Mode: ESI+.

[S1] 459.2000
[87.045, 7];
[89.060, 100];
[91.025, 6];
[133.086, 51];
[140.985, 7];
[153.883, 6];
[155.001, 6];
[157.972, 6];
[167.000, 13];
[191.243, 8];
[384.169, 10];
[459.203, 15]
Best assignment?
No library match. No formula scored well. Small ions: 133.086 C6H13O3+, 89.060 C4H9O2+, 87.045 C4H7O2+. Retention 436 s.

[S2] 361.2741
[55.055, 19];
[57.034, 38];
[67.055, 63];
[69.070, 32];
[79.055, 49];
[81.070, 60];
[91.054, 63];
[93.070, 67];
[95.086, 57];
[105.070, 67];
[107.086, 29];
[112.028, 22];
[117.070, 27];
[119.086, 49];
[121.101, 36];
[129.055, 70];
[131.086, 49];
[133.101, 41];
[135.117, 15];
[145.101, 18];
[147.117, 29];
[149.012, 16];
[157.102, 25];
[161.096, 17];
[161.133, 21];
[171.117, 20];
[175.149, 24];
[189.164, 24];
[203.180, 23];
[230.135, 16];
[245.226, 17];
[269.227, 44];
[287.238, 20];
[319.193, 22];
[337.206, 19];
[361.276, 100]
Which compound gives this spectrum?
Probably MG 20:4, C23H38O4, as [M+H-H2O]+. Retention 436 s.
Peak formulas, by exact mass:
  361.276 = C23H37O3+ precursor
  287.238 = C20H31O+ (C3H6O2 lost)
  269.227 = C20H29+ (C3H8O3 lost)
  245.226 = C18H29+ (C5H8O3 lost)
  203.180 = C15H23+ (C8H14O3 lost)
  189.164 = C14H21+ (C9H16O3 lost)
  175.149 = C13H19+ (C10H18O3 lost)
  171.117 = C13H15+ (C10H22O3 lost)
  161.133 = C12H17+
  161.096 = C11H13O+
  157.102 = C12H13+
  147.117 = C11H15+
  145.101 = C11H13+
  135.117 = C10H15+
  133.101 = C10H13+
  131.086 = C10H11+
  129.055 = C6H9O3+
  121.101 = C9H13+
  119.086 = C9H11+
  117.070 = C9H9+
  107.086 = C8H11+
  105.070 = C8H9+
  95.086 = C7H11+
  93.070 = C7H9+
  91.054 = C7H7+
  81.070 = C6H9+
  79.055 = C6H7+
  69.070 = C5H9+
  67.055 = C5H7+
  57.034 = C3H5O+
  55.055 = C4H7+

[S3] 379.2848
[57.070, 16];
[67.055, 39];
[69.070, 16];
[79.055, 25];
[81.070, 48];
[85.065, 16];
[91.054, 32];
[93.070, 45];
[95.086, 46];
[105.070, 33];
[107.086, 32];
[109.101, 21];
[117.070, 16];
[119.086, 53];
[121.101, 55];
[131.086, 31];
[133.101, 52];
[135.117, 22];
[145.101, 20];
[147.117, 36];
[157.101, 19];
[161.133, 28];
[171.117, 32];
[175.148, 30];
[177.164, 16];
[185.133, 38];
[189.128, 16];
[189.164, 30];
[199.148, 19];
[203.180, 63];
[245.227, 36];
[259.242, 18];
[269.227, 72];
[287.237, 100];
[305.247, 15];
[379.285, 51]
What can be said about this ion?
Likely formula C23H38O4 ([M+H]+, ion C23H39O4+). Retention 437 s.
Peak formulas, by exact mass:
  379.285 = C23H39O4+ precursor
  305.247 = C20H33O2+ (C3H6O2 lost)
  287.237 = C20H31O+ (C3H8O3 lost)
  269.227 = C20H29+ (C3H10O4 lost)
  259.242 = C19H31+ (C4H8O4 lost)
  245.227 = C18H29+ (C5H10O4 lost)
  203.180 = C15H23+ (C8H16O4 lost)
  199.148 = C15H19+ (C8H20O4 lost)
  189.164 = C14H21+ (C9H18O4 lost)
  189.128 = C13H17O+ (C10H22O3 lost)
  185.133 = C14H17+ (C9H22O4 lost)
  177.164 = C13H21+
  175.148 = C13H19+
  171.117 = C13H15+
  161.133 = C12H17+
  157.101 = C12H13+
  147.117 = C11H15+
  145.101 = C11H13+
  135.117 = C10H15+
  133.101 = C10H13+
  131.086 = C10H11+
  121.101 = C9H13+
  119.086 = C9H11+
  117.070 = C9H9+
  109.101 = C8H13+
  107.086 = C8H11+
  105.070 = C8H9+
  95.086 = C7H11+
  93.070 = C7H9+
  91.054 = C7H7+
  85.065 = C5H9O+
  81.070 = C6H9+
  79.055 = C6H7+
  69.070 = C5H9+
  67.055 = C5H7+
  57.070 = C4H9+

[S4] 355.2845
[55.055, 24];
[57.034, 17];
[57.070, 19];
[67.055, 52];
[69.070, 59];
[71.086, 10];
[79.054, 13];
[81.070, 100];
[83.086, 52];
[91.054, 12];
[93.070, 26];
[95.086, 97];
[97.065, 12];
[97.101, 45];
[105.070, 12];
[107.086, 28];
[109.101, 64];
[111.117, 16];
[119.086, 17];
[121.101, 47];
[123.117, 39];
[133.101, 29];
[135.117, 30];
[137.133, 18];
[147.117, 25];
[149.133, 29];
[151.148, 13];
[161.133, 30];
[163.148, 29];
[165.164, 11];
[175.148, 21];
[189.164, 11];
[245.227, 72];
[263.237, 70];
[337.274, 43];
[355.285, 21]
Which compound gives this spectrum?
Likely formula C21H38O4 ([M+H]+, ion C21H39O4+). Retention 437 s.
Peak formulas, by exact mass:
  355.285 = C21H39O4+ precursor
  337.274 = C21H37O3+ (H2O lost)
  263.237 = C18H31O+ (C3H8O3 lost)
  245.227 = C18H29+ (C3H10O4 lost)
  189.164 = C14H21+ (C7H18O4 lost)
  175.148 = C13H19+ (C8H20O4 lost)
  165.164 = C12H21+ (C9H18O4 lost)
  163.148 = C12H19+ (C9H20O4 lost)
  161.133 = C12H17+ (C9H22O4 lost)
  151.148 = C11H19+
  149.133 = C11H17+
  147.117 = C11H15+
  137.133 = C10H17+
  135.117 = C10H15+
  133.101 = C10H13+
  123.117 = C9H15+
  121.101 = C9H13+
  119.086 = C9H11+
  111.117 = C8H15+
  109.101 = C8H13+
  107.086 = C8H11+
  105.070 = C8H9+
  97.101 = C7H13+
  97.065 = C6H9O+
  95.086 = C7H11+
  93.070 = C7H9+
  91.054 = C7H7+
  83.086 = C6H11+
  81.070 = C6H9+
  79.054 = C6H7+
  71.086 = C5H11+
  69.070 = C5H9+
  67.055 = C5H7+
  57.070 = C4H9+
  57.034 = C3H5O+
  55.055 = C4H7+

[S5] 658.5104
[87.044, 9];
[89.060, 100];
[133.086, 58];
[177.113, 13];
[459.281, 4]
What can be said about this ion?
Likely formula C33H68O11 ([M+NH4]+, ion C33H72NO11+). Retention 438 s.
Ranked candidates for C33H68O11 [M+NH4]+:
  0.23 C13-Alcohol-10-ethoxylate, CCCCCCCCCCCCCOCCOCCOCCOCCOCCOCCOCCOCCOCCOCCO
  0.20 CCCCCCCCCCCC(C)OCCOCCOCCOCCOCCOCCOCCOCCOCCOCCO
  0.05 CC(C)CCCCCCCCCCOCCOCCOCCOCCOCCOCCOCCOCCOCCOCCO
  0.52 something else
Peak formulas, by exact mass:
  177.113 = C8H17O4+
  133.086 = C6H13O3+
  89.060 = C4H9O2+
  87.044 = C4H7O2+

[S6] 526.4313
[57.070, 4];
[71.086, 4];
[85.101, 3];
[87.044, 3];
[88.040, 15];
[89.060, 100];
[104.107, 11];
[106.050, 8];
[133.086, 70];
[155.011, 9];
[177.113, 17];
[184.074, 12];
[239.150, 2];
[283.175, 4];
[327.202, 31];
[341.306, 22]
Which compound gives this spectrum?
Likely formula C27H56O8 ([M+NH4]+, ion C27H60NO8+). Retention 442 s.
Ranked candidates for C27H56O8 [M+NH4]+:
  0.22 CCCCCCCCCCCCCOCCOCCOCCOCCOCCOCCOCCO
  0.06 CCCCCCCCCCCC(C)OCCOCCOCCOCCOCCOCCOCCO (in silico)
  0.04 CC(C)CCCCCCCCCCOCCOCCOCCOCCOCCOCCOCCO
  0.68 something else
Peak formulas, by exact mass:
  327.202 = C14H31O8+ (C13H29N lost)
  184.074 = C9H12O4+•
  71.086 = C5H11+
  57.070 = C4H9+

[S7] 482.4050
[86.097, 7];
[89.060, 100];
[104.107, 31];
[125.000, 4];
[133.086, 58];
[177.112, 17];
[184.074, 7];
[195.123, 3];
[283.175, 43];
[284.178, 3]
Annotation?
Best ion formula, uncertain: C25H56NO7+. Retention 443 s.
Peak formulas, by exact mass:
  283.175 = C12H27O7+ (C13H29N lost)

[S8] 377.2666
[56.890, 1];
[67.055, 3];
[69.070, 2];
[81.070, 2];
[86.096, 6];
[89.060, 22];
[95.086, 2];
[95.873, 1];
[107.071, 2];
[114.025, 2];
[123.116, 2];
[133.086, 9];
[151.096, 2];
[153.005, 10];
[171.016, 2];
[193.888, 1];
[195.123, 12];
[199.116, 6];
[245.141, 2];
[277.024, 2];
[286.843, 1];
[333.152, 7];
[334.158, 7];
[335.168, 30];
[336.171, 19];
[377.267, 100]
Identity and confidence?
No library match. No formula scored well. Small ions: 133.086 C6H13O3+, 107.071 C4H11O3+, 95.086 C7H11+, 89.060 C4H9O2+, 86.096 C5H12N+, 81.070 C6H9+, 69.070 C5H9+, 67.055 C5H7+. Retention 444 s.

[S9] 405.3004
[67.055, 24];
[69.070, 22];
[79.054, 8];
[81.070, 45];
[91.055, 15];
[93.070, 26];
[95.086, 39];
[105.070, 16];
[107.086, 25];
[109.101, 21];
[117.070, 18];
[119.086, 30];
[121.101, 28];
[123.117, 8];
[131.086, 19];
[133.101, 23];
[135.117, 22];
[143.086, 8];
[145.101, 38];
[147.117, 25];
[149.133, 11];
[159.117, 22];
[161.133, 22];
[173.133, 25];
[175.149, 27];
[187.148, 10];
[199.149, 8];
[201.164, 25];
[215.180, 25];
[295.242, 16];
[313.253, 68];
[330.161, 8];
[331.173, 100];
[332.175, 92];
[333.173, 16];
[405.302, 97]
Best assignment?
The ion is C25H41O4+. Retention 446 s.
Peak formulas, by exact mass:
  405.302 = C25H41O4+ precursor
  313.253 = C22H33O+ (C3H8O3 lost)
  295.242 = C22H31+ (C3H10O4 lost)
  215.180 = C16H23+ (C9H18O4 lost)
  201.164 = C15H21+
  199.149 = C15H19+
  187.148 = C14H19+
  175.149 = C13H19+
  173.133 = C13H17+
  161.133 = C12H17+
  159.117 = C12H15+
  149.133 = C11H17+
  147.117 = C11H15+
  145.101 = C11H13+
  143.086 = C11H11+
  135.117 = C10H15+
  133.101 = C10H13+
  131.086 = C10H11+
  123.117 = C9H15+
  121.101 = C9H13+
  119.086 = C9H11+
  117.070 = C9H9+
  109.101 = C8H13+
  107.086 = C8H11+
  105.070 = C8H9+
  95.086 = C7H11+
  93.070 = C7H9+
  91.055 = C7H7+
  81.070 = C6H9+
  79.054 = C6H7+
  69.070 = C5H9+
  67.055 = C5H7+

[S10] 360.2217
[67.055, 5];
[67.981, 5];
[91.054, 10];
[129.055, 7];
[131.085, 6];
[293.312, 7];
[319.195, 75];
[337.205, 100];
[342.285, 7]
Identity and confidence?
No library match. No formula scored well. Small ions: 129.055 C6H9O3+, 91.054 C7H7+. Retention 448 s.

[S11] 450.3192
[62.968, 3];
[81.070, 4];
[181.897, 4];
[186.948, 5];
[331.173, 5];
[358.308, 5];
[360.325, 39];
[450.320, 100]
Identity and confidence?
Best ion formula, uncertain: C24H45NNaO5+. This scan alone may not settle the call. Retention 448 s.
Peak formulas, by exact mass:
  450.320 = C24H45NNaO5+ precursor
  360.325 = C22H43NNaO+ (C2H2O4 lost)
  358.308 = C22H41NNaO+ (C2H4O4 lost)
  81.070 = C6H9+

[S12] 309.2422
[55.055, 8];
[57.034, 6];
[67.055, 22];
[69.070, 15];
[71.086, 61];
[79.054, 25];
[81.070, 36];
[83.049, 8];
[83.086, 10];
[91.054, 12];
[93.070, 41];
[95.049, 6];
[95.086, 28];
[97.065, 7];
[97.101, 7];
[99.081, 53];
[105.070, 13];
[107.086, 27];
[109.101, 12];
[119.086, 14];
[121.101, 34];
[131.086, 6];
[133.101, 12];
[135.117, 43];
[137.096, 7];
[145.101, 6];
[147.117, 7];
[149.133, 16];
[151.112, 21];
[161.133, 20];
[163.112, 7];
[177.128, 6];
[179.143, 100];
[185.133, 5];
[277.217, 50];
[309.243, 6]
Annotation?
A weak lead: FA 18:3;O methyl ester, C19H32O3, [M+H]+. Retention 449 s.
Peak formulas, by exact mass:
  309.243 = C19H33O3+ precursor
  277.217 = C18H29O2+ (CH4O lost)
  179.143 = C12H19O+ (C7H14O2 lost)
  177.128 = C12H17O+ (C7H16O2 lost)
  163.112 = C11H15O+ (C8H18O2 lost)
  161.133 = C12H17+ (C7H16O3 lost)
  151.112 = C10H15O+ (C9H18O2 lost)
  149.133 = C11H17+ (C8H16O3 lost)
  147.117 = C11H15+ (C8H18O3 lost)
  145.101 = C11H13+ (C8H20O3 lost)
  137.096 = C9H13O+ (C10H20O2 lost)
  135.117 = C10H15+ (C9H18O3 lost)
  133.101 = C10H13+ (C9H20O3 lost)
  131.086 = C10H11+ (C9H22O3 lost)
  121.101 = C9H13+ (C10H20O3 lost)
  119.086 = C9H11+ (C10H22O3 lost)
  109.101 = C8H13+
  107.086 = C8H11+
  105.070 = C8H9+
  99.081 = C6H11O+
  97.101 = C7H13+
  97.065 = C6H9O+
  95.086 = C7H11+
  95.049 = C6H7O+
  93.070 = C7H9+
  91.054 = C7H7+
  83.086 = C6H11+
  83.049 = C5H7O+
  81.070 = C6H9+
  79.054 = C6H7+
  71.086 = C5H11+
  69.070 = C5H9+
  67.055 = C5H7+
  57.034 = C3H5O+
  55.055 = C4H7+

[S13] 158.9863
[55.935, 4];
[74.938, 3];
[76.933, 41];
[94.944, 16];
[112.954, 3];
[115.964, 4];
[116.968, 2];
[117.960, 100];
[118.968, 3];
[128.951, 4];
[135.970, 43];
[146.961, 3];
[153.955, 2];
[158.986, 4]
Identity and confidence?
Reads as inorganic or metal-containing ion. Retention 450 s.

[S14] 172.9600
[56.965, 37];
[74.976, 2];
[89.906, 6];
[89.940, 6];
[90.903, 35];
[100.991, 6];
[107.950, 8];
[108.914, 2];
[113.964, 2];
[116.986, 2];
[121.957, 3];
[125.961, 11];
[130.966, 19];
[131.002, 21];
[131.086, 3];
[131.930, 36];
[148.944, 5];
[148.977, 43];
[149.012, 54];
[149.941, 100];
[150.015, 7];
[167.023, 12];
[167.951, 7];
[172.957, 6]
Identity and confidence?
Reads as inorganic or metal-containing ion. Retention 450 s.

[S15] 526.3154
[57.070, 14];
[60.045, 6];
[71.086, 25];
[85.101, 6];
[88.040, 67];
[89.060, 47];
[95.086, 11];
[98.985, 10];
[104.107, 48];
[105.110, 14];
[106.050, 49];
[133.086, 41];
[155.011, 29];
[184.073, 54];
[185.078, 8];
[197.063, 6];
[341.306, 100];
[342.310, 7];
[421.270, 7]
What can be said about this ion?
A weak lead: LPS 18:0, C24H48NO9P, [M+H]+. Retention 450 s.
Peak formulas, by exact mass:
  341.306 = C21H41O3+ (C3H8NO6P lost)
  184.073 = C5H15NO4P+
  155.011 = C3H8O5P+
  133.086 = C6H13O3+
  106.050 = C3H8NO3+
  104.107 = C5H14NO+
  98.985 = H4O4P+
  95.086 = C7H11+
  89.060 = C4H9O2+
  88.040 = C3H6NO2+
  85.101 = C6H13+
  71.086 = C5H11+
  60.045 = C2H6NO+
  57.070 = C4H9+

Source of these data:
Organism: Mus musculus
Acquired on: Q Exactive
Sample metadata: material: stomach; method: reverse phase C18, positive ESI, Q Exactive; extract: methanol-water (1:1)
Project: ABX 3D Mouse Plates 1-16
